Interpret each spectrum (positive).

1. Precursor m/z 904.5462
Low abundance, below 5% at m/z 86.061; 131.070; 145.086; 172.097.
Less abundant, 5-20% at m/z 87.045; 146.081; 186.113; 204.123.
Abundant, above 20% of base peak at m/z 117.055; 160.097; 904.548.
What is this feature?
Low-mass fragments fit 160.097 C7H14NO3+, 146.081 C6H12NO3+, 117.055 C5H9O3+, 87.045 C4H7O2+. No confident formula. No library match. Eluted at 8.4 min.

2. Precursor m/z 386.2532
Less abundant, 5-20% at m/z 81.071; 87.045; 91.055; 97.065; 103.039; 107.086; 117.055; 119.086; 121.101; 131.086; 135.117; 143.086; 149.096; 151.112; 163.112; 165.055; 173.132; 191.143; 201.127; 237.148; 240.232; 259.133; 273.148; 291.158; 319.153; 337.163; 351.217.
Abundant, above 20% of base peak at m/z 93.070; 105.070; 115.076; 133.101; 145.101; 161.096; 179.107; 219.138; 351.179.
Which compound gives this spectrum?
Ion C20H36NO6+, likely [M+NH4]+ of C20H32O6; structure open. Eluted at 8.4 min.
Peak formulas, by exact mass: 81.071 = C6H9+; 87.045 = C4H7O2+; 91.055 = C7H7+; 93.070 = C7H9+; 97.065 = C6H9O+; 103.039 = C4H7O3+; 105.070 = C8H9+; 107.086 = C8H11+; 115.076 = C6H11O2+; 117.055 = C5H9O3+; 119.086 = C9H11+; 121.101 = C9H13+; 131.086 = C10H11+; 133.101 = C10H13+; 135.117 = C10H15+; 143.086 = C11H11+; 145.101 = C11H13+; 149.096 = C10H13O+; 151.112 = C10H15O+; 161.096 = C11H13O+; 163.112 = C11H15O+; 165.055 = C9H9O3+; 173.132 = C13H17+; 179.107 = C11H15O2+; 191.143 = C13H19O+ loss of C7H17NO5; 201.127 = C14H17O+ loss of C6H19NO5; 237.148 = C14H21O3+ loss of C6H15NO3; 240.232 = C15H30NO+ loss of C5H6O5; 273.148 = C17H21O3+ loss of C3H15NO3; 291.158 = C17H23O4+ loss of C3H13NO2; 351.217 = C20H31O5+ loss of H2O + NH3

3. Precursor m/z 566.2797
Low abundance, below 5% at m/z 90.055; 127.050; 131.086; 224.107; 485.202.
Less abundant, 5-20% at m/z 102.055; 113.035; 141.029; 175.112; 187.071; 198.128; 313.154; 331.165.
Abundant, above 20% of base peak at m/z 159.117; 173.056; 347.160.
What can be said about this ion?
Low-mass fragments fit 173.056 C6H9N2O4+, 159.117 C12H15+, 141.029 C5H5N2O3+, 113.035 C4H5N2O2+, 102.055 C4H8NO2+. Formula candidates: C30H40N5O4S+ (score 0.09, explains 100%). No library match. Eluted at 8.4 min.

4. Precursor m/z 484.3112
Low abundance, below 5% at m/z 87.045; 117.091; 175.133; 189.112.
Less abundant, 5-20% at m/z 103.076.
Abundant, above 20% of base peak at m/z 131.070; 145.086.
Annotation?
Ion C22H46NO10+, likely [M+NH4]+ of C22H42O10; structure open. Eluted at 8.5 min.
Peak formulas, by exact mass: 103.076 = C5H11O2+; 117.091 = C6H13O2+; 131.070 = C6H11O3+; 145.086 = C7H13O3+

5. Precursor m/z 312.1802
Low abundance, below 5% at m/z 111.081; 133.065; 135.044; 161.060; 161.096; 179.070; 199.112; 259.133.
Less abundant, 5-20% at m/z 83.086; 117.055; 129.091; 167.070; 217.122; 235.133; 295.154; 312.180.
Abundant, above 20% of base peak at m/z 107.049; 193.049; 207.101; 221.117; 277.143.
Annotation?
Ion C16H26NO5+, likely [M+NH4]+ of C16H22O5; structure open. Eluted at 8.5 min.
Peak formulas, by exact mass: 83.086 = C6H11+; 107.049 = C7H7O+; 111.081 = C7H11O+; 117.055 = C5H9O3+ loss of C11H17NO2; 129.091 = C7H13O2+ loss of C9H13NO3; 161.096 = C11H13O+ loss of C5H13NO4; 167.070 = C9H11O3+ loss of C7H15NO2; 179.070 = C10H11O3+ loss of C6H15NO2; 207.101 = C12H15O3+ loss of C4H11NO2; 217.122 = C14H17O2+ loss of C2H9NO3; 221.117 = C13H17O3+ loss of C3H9NO2; 235.133 = C14H19O3+ loss of C2H7NO2; 277.143 = C16H21O4+ loss of H2O + NH3; 295.154 = C16H23O5+ loss of NH3; 312.180 = precursor

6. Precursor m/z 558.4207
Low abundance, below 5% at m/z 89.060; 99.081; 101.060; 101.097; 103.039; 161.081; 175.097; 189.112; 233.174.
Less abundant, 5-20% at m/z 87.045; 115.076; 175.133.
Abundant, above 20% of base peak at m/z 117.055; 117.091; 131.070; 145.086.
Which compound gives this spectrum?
Tentatively PPG (9), CC(O)COC(C)COC(C)COC(C)COC(C)COC(C)COC(C)COC(C)COC(C)CO or a related isomer (C27H56O10, [M+NH4]+). Eluted at 8.5 min.
Structure candidates for C27H56O10 [M+NH4]+, most likely first: PPG (9), CC(O)COC(C)COC(C)COC(C)COC(C)COC(C)COC(C)COC(C)COC(C)CO (0.48); other (0.52)
Peak formulas, by exact mass: 87.045 = C4H7O2+; 101.060 = C5H9O2+; 115.076 = C6H11O2+; 117.055 = C5H9O3+; 117.091 = C6H13O2+; 131.070 = C6H11O3+; 145.086 = C7H13O3+; 175.097 = C8H15O4+; 175.133 = C9H19O3+; 233.174 = C12H25O4+

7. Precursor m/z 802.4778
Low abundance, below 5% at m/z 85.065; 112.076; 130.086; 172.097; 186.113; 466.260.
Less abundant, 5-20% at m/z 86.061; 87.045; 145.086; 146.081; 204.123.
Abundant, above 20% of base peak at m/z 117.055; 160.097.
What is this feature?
Low-mass fragments fit 160.097 C7H14NO3+, 146.081 C6H12NO3+, 145.086 C7H13O3+, 117.055 C5H9O3+, 87.045 C4H7O2+, 86.061 C4H8NO+. No confident formula. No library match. Eluted at 8.6 min.

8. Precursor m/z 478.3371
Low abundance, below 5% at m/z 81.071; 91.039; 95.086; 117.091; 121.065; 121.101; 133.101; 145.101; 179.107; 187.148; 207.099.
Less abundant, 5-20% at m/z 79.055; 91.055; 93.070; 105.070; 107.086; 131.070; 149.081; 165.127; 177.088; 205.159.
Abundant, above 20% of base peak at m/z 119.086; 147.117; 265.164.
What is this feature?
Ion C24H48NO8+, likely [M+NH4]+ of C24H44O8; structure open. Eluted at 8.6 min.
Peak formulas, by exact mass: 79.055 = C6H7+; 91.055 = C7H7+; 93.070 = C7H9+; 105.070 = C8H9+; 107.086 = C8H11+; 119.086 = C9H11+; 121.065 = C8H9O+; 121.101 = C9H13+; 131.070 = C6H11O3+; 145.101 = C11H13+; 147.117 = C11H15+; 149.081 = C6H13O4+; 165.127 = C11H17O+; 205.159 = C14H21O+; 265.164 = C12H25O6+

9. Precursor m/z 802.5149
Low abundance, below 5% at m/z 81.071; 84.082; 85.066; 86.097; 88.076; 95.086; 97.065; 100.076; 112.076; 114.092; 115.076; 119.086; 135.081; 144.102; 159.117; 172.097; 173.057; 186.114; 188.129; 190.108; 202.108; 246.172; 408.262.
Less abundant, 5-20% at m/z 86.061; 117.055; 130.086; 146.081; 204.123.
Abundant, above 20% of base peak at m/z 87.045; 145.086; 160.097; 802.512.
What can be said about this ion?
Low-mass fragments fit 160.097 C7H14NO3+, 146.081 C6H12NO3+, 145.086 C7H13O3+, 130.086 C6H12NO2+, 117.055 C5H9O3+, 88.076 C4H10NO+, 87.045 C4H7O2+, 86.061 C4H8NO+. No confident formula. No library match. Eluted at 8.6 min.

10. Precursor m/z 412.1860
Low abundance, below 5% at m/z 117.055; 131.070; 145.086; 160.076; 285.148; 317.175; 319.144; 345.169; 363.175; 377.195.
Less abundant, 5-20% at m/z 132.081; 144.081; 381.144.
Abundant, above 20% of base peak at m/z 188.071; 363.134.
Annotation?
Formula candidates: C22H26N3O5+ (score 0.67, explains 90%). The first would be C22H25N3O5 as [M+H]+. Assuming C22H26N3O5+: assigned ions: 381.144 C21H21N2O5+, 363.134 C21H19N2O4+, 188.071 C11H10NO2+, 144.081 C10H10N+, 132.081 C9H10N+, 131.070 C6H11O3+, 117.055 C5H9O3+. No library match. Eluted at 8.6 min.

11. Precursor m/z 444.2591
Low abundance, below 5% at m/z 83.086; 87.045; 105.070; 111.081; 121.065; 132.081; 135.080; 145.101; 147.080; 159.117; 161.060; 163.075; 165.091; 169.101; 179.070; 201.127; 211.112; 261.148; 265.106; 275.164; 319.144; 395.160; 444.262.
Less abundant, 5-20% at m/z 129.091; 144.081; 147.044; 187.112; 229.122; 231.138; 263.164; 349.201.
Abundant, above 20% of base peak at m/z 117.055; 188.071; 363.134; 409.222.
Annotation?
Ion formula probably C22H38NO8+. Eluted at 8.7 min.
Peak formulas, by exact mass: 117.055 = C5H9O3+; 129.091 = C7H13O2+; 147.044 = C9H7O2+; 187.112 = C13H15O+; 188.071 = C11H10NO2+; 229.122 = C15H17O2+; 231.138 = C15H19O2+; 263.164 = C16H23O3+ loss of C6H15NO5; 349.201 = C20H29O5+ loss of C2H9NO3; 409.222 = C22H33O7+ loss of H2O + NH3; 444.262 = precursor

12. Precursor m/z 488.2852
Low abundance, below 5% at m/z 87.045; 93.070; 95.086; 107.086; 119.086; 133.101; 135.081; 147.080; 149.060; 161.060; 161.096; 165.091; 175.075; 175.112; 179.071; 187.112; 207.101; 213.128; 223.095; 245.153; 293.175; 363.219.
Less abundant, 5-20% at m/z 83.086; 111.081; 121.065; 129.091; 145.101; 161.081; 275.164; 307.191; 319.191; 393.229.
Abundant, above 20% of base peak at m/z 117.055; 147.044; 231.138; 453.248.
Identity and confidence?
Ion C24H42NO9+, likely [M+NH4]+ of C24H38O9; structure open. Eluted at 8.7 min.
Peak formulas, by exact mass: 83.086 = C6H11+; 87.045 = C4H7O2+; 111.081 = C7H11O+; 117.055 = C5H9O3+; 121.065 = C8H9O+; 129.091 = C7H13O2+; 145.101 = C11H13+; 147.044 = C9H7O2+; 161.081 = C7H13O4+; 231.138 = C15H19O2+; 307.191 = C18H27O4+ loss of C6H15NO5; 393.229 = C22H33O6+ loss of C2H9NO3; 453.248 = C24H37O8+ loss of H2O + NH3

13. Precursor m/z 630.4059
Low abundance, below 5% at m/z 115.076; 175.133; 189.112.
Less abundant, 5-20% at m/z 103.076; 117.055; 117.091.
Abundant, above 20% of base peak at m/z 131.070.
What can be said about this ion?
Ion formula probably C29H60NO13+. Eluted at 8.7 min.
Peak formulas, by exact mass: 103.076 = C5H11O2+; 117.055 = C5H9O3+; 117.091 = C6H13O2+; 131.070 = C6H11O3+; 189.112 = C9H17O4+

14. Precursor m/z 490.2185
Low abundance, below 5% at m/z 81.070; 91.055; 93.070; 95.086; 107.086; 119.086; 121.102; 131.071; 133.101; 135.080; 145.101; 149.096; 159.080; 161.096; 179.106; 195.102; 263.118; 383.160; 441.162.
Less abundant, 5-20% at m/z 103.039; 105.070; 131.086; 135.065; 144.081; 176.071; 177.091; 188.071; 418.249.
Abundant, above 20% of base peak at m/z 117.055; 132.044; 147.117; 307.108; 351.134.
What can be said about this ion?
Low-mass fragments fit 147.117 C11H15+, 144.081 C10H10N+, 135.065 C5H11O4+, 131.086 C10H11+, 117.055 C5H9O3+, 105.070 C8H9+, 103.039 C4H7O3+. No confident formula. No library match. Eluted at 8.7 min.

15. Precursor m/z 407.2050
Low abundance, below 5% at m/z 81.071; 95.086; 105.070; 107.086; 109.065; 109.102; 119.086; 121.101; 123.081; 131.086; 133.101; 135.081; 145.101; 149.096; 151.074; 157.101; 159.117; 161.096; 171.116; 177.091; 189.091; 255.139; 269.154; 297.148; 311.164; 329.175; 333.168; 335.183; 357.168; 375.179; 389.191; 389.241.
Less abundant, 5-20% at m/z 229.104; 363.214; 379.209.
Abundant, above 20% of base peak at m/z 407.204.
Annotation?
Losses from the precursor: CH4O to 375.179. Low-mass fragments fit 171.116 C13H15+, 159.117 C12H15+, 157.101 C12H13+, 149.096 C10H13O+, 145.101 C11H13+, 135.081 C9H11O+, 133.101 C10H13+, 131.086 C10H11+, 123.081 C8H11O+, 121.101 C9H13+, 119.086 C9H11+, 109.102 C8H13+, 109.065 C7H9O+, 107.086 C8H11+, 105.070 C8H9+, 95.086 C7H11+. Formula candidates: C20H32NaO7+ (score 0.22, explains 91%). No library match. Eluted at 8.8 min.

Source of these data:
Source given for the study: environmental samples
MS platform: Q Exactive
Preparation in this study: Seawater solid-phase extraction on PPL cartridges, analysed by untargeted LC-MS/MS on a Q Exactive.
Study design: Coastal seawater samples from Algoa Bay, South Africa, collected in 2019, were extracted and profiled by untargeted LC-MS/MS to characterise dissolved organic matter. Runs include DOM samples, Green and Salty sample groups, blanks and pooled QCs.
Material: coastal sea water DOM
Extract: PPL solid-phase extraction
Data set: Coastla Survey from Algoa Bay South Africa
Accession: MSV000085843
